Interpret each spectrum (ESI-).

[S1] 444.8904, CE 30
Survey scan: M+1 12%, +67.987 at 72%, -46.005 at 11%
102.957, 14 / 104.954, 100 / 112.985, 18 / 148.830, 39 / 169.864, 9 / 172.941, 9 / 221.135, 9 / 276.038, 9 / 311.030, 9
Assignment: Reads as inorganic or metal-containing ion. (p = 0.80). Retention time: 7.6 min.

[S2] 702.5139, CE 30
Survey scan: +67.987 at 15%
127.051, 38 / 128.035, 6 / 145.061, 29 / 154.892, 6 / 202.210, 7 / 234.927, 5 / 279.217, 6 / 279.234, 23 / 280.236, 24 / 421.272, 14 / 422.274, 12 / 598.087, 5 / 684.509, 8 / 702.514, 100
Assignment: No confident formula. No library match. Retention time: 7.5 min.

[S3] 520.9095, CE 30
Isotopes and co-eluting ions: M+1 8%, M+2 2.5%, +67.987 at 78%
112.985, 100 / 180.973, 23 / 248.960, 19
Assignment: Reads as inorganic or metal-containing ion. (p = 0.80). Retention time: 7.6 min.

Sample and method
Source: Helicoverpa armigera
MS platform: Thermo Fusion Tribrid Orbitrap
Sample metadata: medium: artificial diet; time: early response (0.5-6 h); material: whole larvae; method: negative mode; treatment: artificial diet with rCanPI-7 protease inhibitor; sample source: Early
Data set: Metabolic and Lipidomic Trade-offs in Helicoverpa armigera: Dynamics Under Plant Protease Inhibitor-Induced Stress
